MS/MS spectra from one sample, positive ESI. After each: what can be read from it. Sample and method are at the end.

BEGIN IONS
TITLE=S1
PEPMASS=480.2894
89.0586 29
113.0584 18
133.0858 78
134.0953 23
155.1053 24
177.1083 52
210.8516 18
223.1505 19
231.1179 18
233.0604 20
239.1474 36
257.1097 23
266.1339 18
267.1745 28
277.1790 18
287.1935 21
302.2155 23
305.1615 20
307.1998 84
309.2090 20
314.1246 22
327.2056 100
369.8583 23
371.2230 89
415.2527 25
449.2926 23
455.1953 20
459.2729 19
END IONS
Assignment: Fragments with one fitting formula: 89.0586 C4H9O2+. Often a marker: 89.0586 (polyethylene glycol unit); isomers are possible. tR 258 s.

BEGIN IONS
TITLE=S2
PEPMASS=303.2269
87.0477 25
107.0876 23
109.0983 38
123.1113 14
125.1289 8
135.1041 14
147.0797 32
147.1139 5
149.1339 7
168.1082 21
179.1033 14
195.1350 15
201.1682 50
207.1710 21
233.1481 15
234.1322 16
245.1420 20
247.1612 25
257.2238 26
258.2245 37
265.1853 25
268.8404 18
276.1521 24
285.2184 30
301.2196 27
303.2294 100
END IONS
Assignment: Precursor loses H2O to 285.2184, CH2O2 to 257.2238. tR 267 s.

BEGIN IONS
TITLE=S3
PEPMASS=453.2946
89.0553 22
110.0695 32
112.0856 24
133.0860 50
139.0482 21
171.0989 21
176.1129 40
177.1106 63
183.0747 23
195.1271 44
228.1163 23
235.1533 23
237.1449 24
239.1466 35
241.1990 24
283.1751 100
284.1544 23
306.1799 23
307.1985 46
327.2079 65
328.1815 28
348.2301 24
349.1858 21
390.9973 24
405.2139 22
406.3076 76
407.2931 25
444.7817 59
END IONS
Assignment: Unknown. tR 255 s.

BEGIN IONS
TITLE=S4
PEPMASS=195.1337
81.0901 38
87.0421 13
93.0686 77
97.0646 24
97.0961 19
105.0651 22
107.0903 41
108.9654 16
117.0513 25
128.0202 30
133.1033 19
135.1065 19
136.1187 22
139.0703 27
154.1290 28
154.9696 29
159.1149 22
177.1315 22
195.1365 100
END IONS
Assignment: Precursor loses C4H8 to 139.0703. Fragments with one fitting formula: 87.0421 C4H7O2+. tR 250 s.

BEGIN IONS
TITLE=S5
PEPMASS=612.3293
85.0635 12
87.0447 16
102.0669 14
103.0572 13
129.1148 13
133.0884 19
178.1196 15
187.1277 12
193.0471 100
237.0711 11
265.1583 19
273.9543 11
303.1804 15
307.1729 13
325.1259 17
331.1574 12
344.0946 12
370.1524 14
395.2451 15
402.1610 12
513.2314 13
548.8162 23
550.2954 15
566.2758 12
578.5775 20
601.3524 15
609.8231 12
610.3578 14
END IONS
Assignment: Ranked ion formulas (unconfirmed): C31H51NO9P+ (72% of fragment height). Fragments with one fitting formula: 87.0447 C4H7O2+. tR 244 s.

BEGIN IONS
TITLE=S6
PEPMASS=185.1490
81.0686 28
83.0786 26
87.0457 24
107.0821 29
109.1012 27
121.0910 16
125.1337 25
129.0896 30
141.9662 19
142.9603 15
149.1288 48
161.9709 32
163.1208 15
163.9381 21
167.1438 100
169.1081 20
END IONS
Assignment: Precursor loses 2 H2O to 149.1288. tR 271 s.

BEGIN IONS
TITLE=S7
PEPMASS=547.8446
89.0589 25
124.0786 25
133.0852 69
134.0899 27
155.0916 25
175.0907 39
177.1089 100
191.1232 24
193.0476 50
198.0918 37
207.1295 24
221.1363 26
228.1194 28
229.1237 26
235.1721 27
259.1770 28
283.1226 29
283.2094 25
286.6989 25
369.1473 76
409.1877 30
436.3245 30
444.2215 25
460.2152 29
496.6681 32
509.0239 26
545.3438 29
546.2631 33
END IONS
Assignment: Fragments with one fitting formula: 89.0589 C4H9O2+. Often a marker: 89.0589 (polyethylene glycol unit); isomers are possible. tR 276 s.

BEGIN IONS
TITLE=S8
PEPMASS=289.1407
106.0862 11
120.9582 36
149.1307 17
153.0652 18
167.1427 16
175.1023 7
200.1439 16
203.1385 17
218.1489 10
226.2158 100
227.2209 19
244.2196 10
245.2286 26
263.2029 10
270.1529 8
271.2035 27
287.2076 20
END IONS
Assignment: Precursor loses C3H2O3 to 203.1385. Fragments with one fitting formula: 106.0862 C4H12NO2+. tR 319 s.

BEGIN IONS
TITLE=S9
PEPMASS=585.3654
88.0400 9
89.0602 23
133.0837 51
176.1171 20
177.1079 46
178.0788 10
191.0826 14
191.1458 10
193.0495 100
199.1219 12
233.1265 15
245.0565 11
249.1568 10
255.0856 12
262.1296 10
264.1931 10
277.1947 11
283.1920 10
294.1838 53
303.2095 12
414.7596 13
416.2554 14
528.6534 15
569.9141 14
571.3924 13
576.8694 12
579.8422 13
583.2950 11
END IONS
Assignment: Fragments with one fitting formula: 89.0602 C4H9O2+, 88.0400 C3H6NO2+. Often a marker: 89.0602 (polyethylene glycol unit); isomers are possible. tR 264 s.

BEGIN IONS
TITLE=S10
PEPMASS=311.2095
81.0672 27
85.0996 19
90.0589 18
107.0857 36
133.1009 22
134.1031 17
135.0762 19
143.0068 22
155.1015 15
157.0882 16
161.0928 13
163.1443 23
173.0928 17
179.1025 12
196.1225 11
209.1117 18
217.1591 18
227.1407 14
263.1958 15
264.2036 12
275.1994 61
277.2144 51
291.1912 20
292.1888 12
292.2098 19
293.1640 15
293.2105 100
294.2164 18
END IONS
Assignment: Fragments with one fitting formula: 85.0996 C6H13+. tR 297 s.

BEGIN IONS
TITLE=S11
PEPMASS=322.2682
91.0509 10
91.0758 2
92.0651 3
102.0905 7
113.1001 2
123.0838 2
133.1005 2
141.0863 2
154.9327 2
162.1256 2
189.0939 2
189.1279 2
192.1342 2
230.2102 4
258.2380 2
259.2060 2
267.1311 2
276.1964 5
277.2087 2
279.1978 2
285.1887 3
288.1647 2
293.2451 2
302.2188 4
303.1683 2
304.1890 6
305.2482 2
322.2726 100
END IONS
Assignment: Precursor loses C2H7N to 277.2087. Fragments with one fitting formula: 91.0758 C4H11O2+. tR 299 s.

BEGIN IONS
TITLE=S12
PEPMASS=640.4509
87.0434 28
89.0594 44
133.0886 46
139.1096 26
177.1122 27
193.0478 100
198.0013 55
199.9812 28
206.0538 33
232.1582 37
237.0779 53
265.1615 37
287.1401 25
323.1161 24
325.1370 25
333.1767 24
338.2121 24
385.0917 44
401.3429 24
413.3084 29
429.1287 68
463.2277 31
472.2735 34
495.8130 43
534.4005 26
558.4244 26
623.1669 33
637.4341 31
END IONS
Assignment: Fragments with one fitting formula: 89.0594 C4H9O2+, 87.0434 C4H7O2+. Often a marker: 89.0594 (polyethylene glycol unit); isomers are possible. tR 293 s.

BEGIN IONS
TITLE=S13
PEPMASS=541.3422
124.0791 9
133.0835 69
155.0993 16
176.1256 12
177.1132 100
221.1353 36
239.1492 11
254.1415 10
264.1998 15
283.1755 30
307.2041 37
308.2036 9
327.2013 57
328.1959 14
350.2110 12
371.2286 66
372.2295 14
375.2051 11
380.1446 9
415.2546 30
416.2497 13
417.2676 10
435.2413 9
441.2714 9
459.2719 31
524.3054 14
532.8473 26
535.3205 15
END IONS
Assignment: Not annotated. tR 260 s.

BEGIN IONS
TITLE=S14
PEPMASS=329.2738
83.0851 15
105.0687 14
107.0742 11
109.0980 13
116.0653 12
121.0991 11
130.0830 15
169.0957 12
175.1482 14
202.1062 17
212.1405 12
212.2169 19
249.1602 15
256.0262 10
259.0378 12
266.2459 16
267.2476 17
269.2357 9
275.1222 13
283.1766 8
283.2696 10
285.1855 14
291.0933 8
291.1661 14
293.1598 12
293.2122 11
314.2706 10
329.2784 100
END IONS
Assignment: Precursor loses CH2O2 to 283.2696. Fragments with one fitting formula: 83.0851 C6H11+. tR 285 s.

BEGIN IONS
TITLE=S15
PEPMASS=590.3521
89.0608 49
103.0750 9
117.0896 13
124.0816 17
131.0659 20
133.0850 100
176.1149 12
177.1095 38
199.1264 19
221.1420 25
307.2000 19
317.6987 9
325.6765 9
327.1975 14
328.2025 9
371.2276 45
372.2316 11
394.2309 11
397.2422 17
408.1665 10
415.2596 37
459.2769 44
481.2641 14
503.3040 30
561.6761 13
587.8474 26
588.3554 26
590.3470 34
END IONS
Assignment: Tentative composition C29H52NO11+. This spectrum alone may not be enough to confirm it. tR 263 s.
Peak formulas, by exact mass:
  89.0608: C4H9O2+
  103.0750: C5H11O2+
  117.0896: C6H13O2+
  133.0850: C6H13O3+
  327.1975: C14H31O8+
  371.2276: C16H35O9+
  397.2422: C18H37O9+
  481.2641: C22H41O11+
  590.3470: C29H52NO11+ (precursor)

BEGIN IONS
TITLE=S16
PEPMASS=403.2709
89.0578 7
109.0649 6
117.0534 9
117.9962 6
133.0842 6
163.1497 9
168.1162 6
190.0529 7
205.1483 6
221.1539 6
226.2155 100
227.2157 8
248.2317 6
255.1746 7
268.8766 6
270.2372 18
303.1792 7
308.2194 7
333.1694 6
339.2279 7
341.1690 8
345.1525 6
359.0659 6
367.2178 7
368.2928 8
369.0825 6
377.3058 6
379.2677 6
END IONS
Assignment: Fragments with one fitting formula: 163.1497 C12H19+, 117.0534 C5H9O3+, 89.0578 C4H9O2+. tR 271 s.

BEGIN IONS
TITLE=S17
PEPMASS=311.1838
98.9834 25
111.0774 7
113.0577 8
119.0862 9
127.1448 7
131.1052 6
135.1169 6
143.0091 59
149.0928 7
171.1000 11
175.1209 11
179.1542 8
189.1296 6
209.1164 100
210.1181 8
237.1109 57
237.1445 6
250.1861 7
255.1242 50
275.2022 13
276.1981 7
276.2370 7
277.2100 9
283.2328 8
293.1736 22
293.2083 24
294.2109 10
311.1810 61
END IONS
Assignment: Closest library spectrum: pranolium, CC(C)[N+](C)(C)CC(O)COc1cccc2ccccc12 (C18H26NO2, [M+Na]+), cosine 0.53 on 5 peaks; too weak to name it. Precursor loses H2O to 293.1736. tR 295 s.

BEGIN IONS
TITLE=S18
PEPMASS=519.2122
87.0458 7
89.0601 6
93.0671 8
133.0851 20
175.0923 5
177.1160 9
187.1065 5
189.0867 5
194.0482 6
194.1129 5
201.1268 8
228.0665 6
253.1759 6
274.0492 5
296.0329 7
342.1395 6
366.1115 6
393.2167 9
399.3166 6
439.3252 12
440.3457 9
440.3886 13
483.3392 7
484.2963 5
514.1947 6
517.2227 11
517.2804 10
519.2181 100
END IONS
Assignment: Fragments with one fitting formula: 89.0601 C4H9O2+, 87.0458 C4H7O2+. Often a marker: 89.0601 (polyethylene glycol unit); isomers are possible. tR 289 s.

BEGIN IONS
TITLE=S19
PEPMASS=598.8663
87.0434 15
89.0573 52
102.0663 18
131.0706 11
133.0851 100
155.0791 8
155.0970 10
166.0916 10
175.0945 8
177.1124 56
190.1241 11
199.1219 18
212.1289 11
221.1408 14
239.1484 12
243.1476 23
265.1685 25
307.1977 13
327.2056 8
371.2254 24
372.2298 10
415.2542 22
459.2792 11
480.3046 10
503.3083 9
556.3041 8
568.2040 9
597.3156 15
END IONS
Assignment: Fragments with one fitting formula: 87.0434 C4H7O2+. tR 263 s.

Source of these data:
Organism or sample type: Homo sapiens
Mass spectrometer: maXis
Preparation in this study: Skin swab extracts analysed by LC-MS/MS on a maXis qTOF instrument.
Sample metadata: material: skin swab extract
Study: skin swabs
Accession: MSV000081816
